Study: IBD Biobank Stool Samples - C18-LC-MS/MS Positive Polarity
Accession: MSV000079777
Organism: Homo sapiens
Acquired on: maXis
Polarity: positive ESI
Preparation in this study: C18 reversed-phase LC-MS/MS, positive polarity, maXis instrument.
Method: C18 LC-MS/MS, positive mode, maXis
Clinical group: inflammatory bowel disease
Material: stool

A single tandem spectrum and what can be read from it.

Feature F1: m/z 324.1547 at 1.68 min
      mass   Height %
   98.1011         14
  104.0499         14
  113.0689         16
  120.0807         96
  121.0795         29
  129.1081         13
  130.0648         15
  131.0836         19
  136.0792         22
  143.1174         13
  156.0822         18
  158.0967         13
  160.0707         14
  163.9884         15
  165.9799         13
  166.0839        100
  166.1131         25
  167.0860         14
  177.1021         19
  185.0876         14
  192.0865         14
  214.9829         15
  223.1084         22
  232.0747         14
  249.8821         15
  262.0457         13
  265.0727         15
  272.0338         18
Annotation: Low-mass fragments fit 158.0967 C11H12N+, 130.0648 C9H8N+, 120.0807 C8H10N+, 104.0499 C7H6N+. Often a marker: 130.0648 (indole methylene), 120.0807 (phenylalanine immonium); isomers are possible.
